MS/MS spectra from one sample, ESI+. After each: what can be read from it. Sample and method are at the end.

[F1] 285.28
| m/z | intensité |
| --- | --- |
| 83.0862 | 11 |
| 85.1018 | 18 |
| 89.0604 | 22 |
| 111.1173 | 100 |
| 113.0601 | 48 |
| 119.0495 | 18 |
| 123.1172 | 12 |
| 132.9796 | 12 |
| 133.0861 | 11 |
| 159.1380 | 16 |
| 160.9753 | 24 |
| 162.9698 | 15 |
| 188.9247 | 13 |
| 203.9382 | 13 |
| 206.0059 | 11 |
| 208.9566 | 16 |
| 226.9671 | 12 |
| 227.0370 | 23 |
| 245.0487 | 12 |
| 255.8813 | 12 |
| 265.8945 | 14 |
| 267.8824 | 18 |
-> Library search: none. No confident formula. By mass alone: 111.1173 C8H15+, 89.0604 C4H9O2+, 85.1018 C6H13+. Possible markers: 89.0604 (polyethylene glycol unit). RT = 9.5 min

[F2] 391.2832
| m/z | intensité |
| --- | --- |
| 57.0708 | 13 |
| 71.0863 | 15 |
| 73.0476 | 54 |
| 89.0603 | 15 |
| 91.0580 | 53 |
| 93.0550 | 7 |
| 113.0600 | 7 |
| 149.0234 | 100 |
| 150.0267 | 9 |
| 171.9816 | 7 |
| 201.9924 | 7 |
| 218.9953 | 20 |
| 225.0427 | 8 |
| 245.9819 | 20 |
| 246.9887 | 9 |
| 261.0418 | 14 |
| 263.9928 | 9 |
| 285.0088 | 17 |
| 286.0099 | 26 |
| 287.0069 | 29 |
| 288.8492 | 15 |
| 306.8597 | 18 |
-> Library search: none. No confident formula. By mass alone: 113.0600 C6H9O2+, 89.0603 C4H9O2+, 71.0863 C5H11+. RT = 9.6 min

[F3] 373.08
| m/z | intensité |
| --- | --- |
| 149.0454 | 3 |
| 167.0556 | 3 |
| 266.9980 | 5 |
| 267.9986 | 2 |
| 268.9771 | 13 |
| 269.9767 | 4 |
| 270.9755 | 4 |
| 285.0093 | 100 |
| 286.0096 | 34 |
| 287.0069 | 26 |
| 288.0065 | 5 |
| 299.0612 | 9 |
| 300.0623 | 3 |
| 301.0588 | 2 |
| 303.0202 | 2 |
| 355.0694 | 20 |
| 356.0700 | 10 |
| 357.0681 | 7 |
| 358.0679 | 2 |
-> Likely siloxane background ion. (p = 0.95). RT = 9.6 min

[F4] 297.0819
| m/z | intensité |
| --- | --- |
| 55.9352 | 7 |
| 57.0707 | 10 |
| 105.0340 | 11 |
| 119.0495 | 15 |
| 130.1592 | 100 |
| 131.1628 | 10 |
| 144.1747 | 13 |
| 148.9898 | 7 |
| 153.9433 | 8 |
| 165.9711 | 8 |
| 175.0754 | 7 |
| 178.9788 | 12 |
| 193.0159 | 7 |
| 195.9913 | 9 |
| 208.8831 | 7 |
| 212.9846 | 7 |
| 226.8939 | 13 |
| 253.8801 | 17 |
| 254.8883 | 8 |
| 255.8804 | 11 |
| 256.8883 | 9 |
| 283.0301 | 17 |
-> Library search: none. No confident formula. By mass alone: 57.0707 C4H9+. RT = 9.6 min

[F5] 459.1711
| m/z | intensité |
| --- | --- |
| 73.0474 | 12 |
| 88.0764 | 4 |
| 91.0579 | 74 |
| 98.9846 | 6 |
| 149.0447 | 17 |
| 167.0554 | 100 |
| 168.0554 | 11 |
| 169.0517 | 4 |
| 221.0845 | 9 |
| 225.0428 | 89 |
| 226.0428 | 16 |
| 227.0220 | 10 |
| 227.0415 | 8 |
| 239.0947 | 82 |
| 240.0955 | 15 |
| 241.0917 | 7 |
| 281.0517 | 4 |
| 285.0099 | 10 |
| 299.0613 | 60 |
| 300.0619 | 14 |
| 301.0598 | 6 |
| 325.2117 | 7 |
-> Likely siloxane background ion. (p = 0.95). RT = 9.7 min

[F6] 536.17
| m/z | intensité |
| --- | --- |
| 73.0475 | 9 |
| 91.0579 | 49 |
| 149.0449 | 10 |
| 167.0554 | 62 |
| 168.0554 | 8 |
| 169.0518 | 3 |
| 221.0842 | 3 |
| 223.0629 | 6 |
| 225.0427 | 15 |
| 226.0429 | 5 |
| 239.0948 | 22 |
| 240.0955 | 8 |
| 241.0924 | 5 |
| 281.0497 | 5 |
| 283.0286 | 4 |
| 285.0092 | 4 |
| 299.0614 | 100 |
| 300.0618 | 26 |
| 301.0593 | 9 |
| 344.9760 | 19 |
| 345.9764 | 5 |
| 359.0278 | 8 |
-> Likely siloxane background ion. (p = 0.95). RT = 9.6 min

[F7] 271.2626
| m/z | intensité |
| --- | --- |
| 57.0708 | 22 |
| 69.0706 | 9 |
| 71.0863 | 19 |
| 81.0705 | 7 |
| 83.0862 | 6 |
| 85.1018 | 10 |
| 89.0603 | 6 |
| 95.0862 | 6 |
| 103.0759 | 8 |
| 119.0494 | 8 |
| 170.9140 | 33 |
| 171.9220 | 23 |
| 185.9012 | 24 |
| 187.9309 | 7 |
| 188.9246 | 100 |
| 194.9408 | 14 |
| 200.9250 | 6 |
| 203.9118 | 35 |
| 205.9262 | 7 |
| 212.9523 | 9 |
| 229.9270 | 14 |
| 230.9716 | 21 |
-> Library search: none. No confident formula. By mass alone: 85.1018 C6H13+, 71.0863 C5H11+, 69.0706 C5H9+. RT = 9.5 min

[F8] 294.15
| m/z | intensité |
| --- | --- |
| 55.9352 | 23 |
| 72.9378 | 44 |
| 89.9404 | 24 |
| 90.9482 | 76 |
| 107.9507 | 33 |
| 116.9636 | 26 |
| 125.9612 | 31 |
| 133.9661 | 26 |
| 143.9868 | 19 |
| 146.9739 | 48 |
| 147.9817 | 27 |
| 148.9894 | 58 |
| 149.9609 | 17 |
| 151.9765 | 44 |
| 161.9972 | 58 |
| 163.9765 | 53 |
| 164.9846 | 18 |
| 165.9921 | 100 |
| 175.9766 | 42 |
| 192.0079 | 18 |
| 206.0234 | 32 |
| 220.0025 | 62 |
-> Reads as iron adduct ion (FeC13H29NONa+). (p = 0.82). RT = 9.6 min

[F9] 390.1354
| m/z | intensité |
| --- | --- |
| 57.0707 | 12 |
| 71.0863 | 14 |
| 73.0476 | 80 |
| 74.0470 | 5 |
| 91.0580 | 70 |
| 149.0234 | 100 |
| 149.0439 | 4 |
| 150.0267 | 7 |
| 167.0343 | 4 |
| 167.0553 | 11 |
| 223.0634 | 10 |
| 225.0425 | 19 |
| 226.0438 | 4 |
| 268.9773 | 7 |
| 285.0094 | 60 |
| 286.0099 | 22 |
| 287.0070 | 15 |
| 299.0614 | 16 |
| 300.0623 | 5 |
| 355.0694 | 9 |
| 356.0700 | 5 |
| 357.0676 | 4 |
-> Likely siloxane background ion. This scan alone may not settle the call. (p = 0.93). RT = 9.6 min

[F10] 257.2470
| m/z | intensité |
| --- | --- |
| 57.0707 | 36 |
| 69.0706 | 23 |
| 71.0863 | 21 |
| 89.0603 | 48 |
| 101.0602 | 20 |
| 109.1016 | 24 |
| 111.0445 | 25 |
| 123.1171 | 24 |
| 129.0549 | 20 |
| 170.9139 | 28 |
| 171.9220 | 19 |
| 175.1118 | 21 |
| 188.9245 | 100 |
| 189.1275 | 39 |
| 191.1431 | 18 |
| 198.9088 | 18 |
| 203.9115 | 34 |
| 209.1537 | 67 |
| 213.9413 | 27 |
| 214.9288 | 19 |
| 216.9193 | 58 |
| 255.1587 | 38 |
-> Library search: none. No confident formula. By mass alone: 89.0603 C4H9O2+, 71.0863 C5H11+, 69.0706 C5H9+. Possible markers: 89.0603 (polyethylene glycol unit). RT = 9.6 min

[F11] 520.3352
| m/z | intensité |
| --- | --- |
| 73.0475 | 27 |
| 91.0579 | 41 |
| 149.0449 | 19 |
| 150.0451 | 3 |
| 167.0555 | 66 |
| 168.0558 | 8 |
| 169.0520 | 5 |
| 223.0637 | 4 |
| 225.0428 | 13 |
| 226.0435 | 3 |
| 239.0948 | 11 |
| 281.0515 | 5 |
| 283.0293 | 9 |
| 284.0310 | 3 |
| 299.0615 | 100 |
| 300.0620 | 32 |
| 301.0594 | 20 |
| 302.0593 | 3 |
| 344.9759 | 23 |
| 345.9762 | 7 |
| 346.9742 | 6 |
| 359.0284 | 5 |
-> Likely siloxane background ion. (p = 0.95). RT = 9.6 min

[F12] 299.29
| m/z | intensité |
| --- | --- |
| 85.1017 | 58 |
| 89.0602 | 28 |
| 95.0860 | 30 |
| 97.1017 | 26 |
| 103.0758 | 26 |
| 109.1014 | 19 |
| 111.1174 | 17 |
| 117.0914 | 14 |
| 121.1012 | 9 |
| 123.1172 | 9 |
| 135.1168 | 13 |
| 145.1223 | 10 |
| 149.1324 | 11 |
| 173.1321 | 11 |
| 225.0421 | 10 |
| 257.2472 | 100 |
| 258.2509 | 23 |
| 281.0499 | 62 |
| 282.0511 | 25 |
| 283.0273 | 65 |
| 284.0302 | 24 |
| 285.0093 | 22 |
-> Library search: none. No confident formula. By mass alone: 95.0860 C7H11+, 89.0602 C4H9O2+, 85.1017 C6H13+. Possible markers: 89.0602 (polyethylene glycol unit). RT = 9.7 min

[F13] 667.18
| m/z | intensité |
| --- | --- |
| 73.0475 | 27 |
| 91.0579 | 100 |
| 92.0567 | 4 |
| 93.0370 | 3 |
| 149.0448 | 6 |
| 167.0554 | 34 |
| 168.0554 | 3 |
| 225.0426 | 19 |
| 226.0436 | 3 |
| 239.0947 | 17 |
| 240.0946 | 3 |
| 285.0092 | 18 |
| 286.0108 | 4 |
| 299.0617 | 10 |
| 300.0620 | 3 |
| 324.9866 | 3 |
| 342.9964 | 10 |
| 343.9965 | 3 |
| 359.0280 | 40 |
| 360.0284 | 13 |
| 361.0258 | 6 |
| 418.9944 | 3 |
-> Likely siloxane background ion. (p = 0.95). RT = 9.6 min

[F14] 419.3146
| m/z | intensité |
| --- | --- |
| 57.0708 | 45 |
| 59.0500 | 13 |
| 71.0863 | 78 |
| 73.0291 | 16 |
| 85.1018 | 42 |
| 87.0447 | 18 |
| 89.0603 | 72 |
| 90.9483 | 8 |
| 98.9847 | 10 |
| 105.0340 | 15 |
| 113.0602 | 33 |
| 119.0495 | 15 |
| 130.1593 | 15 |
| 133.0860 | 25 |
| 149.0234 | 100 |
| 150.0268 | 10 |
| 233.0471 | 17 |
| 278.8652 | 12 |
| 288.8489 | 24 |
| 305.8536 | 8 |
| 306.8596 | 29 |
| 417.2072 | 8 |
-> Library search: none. No confident formula. By mass alone: 89.0603 C4H9O2+, 85.1018 C6H13+, 71.0863 C5H11+. Possible markers: 89.0603 (polyethylene glycol unit). RT = 9.6 min

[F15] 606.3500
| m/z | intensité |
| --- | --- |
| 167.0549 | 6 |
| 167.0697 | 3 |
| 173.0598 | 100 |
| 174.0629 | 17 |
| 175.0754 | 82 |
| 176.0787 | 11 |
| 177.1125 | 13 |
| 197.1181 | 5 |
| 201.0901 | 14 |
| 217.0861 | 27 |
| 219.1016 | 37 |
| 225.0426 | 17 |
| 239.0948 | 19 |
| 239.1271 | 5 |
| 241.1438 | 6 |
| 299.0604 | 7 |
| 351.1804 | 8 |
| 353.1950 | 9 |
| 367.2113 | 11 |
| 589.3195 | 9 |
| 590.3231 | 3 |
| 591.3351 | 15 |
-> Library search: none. No confident formula. RT = 9.5 min

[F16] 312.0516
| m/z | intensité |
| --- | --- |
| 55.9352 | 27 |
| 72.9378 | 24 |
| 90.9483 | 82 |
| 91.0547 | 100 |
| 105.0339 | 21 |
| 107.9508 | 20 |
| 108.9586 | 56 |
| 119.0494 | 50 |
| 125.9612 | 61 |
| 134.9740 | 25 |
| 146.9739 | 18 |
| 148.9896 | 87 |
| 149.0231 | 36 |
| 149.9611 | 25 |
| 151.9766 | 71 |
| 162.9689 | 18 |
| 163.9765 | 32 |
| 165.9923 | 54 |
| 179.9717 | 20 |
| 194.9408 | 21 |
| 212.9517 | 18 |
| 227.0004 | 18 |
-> Likely inorganic or metal-containing ion. (p = 0.65). RT = 9.5 min

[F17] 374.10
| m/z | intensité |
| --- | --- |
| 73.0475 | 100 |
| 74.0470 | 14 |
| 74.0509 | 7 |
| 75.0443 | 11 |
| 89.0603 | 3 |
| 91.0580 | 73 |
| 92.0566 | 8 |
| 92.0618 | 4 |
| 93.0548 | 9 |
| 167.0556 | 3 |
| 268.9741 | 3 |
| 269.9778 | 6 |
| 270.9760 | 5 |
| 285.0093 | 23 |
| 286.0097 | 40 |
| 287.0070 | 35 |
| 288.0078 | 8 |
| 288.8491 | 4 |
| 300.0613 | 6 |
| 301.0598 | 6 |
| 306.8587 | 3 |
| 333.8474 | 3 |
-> Likely metal adduct ion. (p = 0.53). RT = 9.6 min

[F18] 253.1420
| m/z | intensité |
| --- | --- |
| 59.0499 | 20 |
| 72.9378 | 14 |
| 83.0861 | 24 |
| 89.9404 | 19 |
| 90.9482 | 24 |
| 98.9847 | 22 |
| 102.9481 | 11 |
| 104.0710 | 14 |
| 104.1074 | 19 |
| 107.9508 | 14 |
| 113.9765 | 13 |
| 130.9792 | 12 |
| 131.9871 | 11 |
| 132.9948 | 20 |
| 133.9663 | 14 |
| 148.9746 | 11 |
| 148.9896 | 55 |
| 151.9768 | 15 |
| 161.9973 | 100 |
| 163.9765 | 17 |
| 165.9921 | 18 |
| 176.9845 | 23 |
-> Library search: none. No confident formula. By mass alone: 104.1074 C5H14NO+, 83.0861 C6H11+, 59.0499 C3H7O+. Possible markers: 104.1074 (choline). RT = 9.6 min

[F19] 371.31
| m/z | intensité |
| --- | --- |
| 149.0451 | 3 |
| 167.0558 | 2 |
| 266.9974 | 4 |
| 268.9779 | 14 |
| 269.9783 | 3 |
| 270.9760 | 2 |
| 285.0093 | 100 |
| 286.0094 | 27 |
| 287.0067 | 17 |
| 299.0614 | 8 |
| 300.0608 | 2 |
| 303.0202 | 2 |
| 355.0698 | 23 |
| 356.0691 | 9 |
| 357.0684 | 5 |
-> Likely siloxane background ion. (p = 0.95). RT = 9.6 min

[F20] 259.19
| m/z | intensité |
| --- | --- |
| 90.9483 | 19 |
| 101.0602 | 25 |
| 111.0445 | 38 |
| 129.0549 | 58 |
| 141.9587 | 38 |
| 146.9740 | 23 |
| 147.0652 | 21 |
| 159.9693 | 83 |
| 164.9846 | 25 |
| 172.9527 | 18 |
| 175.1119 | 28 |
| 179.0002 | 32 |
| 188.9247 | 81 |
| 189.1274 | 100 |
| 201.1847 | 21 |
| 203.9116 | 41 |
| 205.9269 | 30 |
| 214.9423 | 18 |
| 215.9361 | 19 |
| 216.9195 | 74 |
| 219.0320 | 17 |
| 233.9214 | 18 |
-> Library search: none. No confident formula. By mass alone: 129.0549 C6H9O3+, 101.0602 C5H9O2+. RT = 9.5 min

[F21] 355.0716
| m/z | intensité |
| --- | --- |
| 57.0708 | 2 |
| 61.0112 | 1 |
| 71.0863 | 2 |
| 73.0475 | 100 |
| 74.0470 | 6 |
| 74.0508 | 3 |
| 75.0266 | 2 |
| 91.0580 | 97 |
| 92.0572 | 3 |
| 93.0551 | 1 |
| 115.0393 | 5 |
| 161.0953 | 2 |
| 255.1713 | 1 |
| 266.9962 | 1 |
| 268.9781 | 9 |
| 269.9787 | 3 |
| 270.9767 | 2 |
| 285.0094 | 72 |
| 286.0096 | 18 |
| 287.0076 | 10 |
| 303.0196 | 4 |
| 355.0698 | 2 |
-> Likely siloxane background ion. (p = 0.95). RT = 9.6 min

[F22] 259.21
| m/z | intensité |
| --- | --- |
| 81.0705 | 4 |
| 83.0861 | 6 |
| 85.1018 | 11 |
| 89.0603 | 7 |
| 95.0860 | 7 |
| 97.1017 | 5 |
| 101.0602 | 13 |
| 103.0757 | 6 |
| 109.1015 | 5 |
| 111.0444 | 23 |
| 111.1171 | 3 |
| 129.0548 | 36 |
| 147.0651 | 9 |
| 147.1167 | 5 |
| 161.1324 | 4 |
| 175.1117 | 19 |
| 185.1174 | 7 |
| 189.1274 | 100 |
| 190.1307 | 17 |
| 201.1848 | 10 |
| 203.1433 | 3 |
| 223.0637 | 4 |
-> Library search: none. No confident formula. By mass alone: 85.1018 C6H13+, 83.0861 C6H11+. RT = 9.7 min

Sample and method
Source: Theonella swinhoei
Instrument: Q Exactive
Preparation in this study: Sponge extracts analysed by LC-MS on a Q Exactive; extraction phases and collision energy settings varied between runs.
Data set: Theonella swinhoei (white chemotype)
